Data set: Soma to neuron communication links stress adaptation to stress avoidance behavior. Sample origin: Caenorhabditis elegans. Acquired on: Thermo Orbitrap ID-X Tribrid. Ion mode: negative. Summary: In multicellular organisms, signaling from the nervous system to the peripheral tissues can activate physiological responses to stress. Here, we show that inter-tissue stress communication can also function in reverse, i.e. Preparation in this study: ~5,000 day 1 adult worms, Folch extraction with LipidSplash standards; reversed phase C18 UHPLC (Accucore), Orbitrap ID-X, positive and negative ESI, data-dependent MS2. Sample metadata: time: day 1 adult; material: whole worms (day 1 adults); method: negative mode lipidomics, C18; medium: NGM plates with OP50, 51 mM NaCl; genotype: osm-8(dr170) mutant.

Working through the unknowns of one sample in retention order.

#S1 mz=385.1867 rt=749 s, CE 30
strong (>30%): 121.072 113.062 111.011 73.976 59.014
Ion formula probably C19H29O8-. A better scan would help confirm this. The spectrum may be mixed.

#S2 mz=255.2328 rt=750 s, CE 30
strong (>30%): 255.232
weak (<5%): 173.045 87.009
Ion formula probably C16H31O2-. A better scan would help confirm this.

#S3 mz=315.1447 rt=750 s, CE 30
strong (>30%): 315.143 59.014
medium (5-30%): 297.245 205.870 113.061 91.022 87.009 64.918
Ion formula probably C15H23O7-. A better scan would help confirm this. Confidence 0.90.
Peaks:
  315.143 C15H23O7- precursor
  113.061 C6H9O2-
  87.009 C3H3O3-
  59.014 C2H3O2-

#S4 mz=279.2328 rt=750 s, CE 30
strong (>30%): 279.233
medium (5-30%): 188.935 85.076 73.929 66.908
Ion formula probably C18H31O2-. A better scan would help confirm this.

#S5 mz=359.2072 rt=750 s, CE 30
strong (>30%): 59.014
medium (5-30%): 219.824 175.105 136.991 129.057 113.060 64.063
Ion formula probably C18H31O7-. Confidence 0.65. The spectrum may be mixed.
Peaks:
  113.060 C6H9O2-
  59.014 C2H3O2-

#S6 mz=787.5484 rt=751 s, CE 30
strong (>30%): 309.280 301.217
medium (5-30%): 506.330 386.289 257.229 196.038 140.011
Ion formula probably C43H80O10P-.
Peaks:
  309.280 C20H37O2-
  301.217 C20H29O2-
  140.011 C6H4O4-•

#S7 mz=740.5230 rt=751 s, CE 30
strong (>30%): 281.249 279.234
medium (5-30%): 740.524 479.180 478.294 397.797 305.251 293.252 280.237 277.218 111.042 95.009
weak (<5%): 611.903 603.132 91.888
Likely formula C41H76NO8P ([M-H]-, ion C41H75NO8P-). Class: Glycerophospholipids. A better scan would help confirm this. Confidence 0.93.
Peaks:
  740.524 C41H75NO8P- precursor
  478.294 C23H45NO7P-
  281.249 C18H33O2-
  279.234 C18H31O2-
  277.218 C18H29O2-

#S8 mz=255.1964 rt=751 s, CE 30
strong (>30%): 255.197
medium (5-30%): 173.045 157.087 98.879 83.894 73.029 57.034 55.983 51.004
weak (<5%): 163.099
Ion formula probably C15H27O3-. The spectrum may be mixed.

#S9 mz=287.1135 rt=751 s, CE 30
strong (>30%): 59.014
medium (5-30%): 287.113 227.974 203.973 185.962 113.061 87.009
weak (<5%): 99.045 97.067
Ion formula probably C13H19O7-. Confidence 0.56.
Peaks:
  287.113 C13H19O7- precursor
  113.061 C6H9O2-
  99.045 C5H7O2-
  87.009 C3H3O3-
  59.014 C2H3O2-

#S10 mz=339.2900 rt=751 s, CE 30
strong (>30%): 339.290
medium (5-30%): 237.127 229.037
Ion formula probably C21H39O3-. A better scan would help confirm this. The spectrum may be mixed.

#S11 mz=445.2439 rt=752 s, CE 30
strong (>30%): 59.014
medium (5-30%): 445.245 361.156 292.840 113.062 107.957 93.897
Ion formula probably C22H37O9-. A better scan would help confirm this. Confidence 0.74. The spectrum may be mixed.
Peaks:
  445.245 C22H37O9- precursor
  113.062 C6H9O2-
  59.014 C2H3O2-

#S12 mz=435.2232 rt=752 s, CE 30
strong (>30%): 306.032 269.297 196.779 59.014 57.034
Ion formula probably C20H35O10-. Confidence 0.63.
Peaks:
  59.014 C2H3O2-
  57.034 C3H5O-

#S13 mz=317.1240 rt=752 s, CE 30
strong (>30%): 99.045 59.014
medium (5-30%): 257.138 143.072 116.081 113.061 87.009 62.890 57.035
Ion formula probably C14H21O8-. Confidence 0.57. The spectrum may be mixed.
Peaks:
  143.072 C7H11O3-
  113.061 C6H9O2-
  99.045 C5H7O2-
  87.009 C3H3O3-
  59.014 C2H3O2-
  57.035 C3H5O-

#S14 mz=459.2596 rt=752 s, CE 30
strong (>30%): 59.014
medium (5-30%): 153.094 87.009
Ion formula probably C23H39O9-. A better scan would help confirm this. Confidence 0.87. The spectrum may be mixed.
Peaks:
  87.009 C3H3O3-
  59.014 C2H3O2-

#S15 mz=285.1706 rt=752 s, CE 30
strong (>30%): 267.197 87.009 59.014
Ion formula probably C15H25O5-. Confidence 0.62. The spectrum may be mixed.
Peaks:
  87.009 C3H3O3-
  59.014 C2H3O2-

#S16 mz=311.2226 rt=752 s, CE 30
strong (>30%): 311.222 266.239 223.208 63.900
Ion formula C18H31O4-; adduct and structure open. A better scan would help confirm this. The spectrum may be mixed.

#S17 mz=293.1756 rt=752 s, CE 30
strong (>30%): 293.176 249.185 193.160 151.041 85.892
Likely formula C17H26O4 ([M-H]-, ion C17H25O4-). Confidence 0.72.
Peaks:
  293.176 C17H25O4- precursor
  249.185 C16H25O2-
  193.160 C13H21O-
  151.041 C8H7O3-
Candidates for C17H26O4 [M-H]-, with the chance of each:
  CC(C(=O)O)C(=O)OC1(C(C)C)C2CC3CC(C2)CC1C3: 0.09
  CC(C(=O)O)C(=O)OC1(C(C)C)CC2CC1C1CCCC21: 0.05
  CC(C(=O)O)C(=O)OC(C)(C)C1CC2CC1C1CCCC21: 0.03
  not listed: 0.83

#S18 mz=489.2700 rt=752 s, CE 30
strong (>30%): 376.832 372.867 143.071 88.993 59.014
Ion formula probably C24H41O10-. A better scan would help confirm this. Confidence 0.75. The spectrum may be mixed.
Peaks:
  143.071 C7H11O3-
  59.014 C2H3O2-

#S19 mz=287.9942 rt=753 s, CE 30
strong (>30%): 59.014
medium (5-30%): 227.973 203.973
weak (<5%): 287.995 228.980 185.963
Losses from the precursor: C2H4O2 to 227.973. Formula candidates: C6H11NO8PS- 0.14.

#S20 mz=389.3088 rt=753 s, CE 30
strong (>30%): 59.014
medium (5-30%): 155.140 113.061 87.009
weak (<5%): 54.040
Formula candidates: C22H45O3S- 0.46. The spectrum may be mixed.

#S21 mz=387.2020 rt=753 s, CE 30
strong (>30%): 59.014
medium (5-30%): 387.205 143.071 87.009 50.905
Ion formula probably C19H31O8-. Confidence 0.57. The spectrum may be mixed.
Peaks:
  387.205 C19H31O8- precursor
  143.071 C7H11O3-
  87.009 C3H3O3-
  59.014 C2H3O2-

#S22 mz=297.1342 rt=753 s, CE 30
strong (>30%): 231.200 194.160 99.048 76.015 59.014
Ion formula probably C15H21O6-. The spectrum may be mixed.
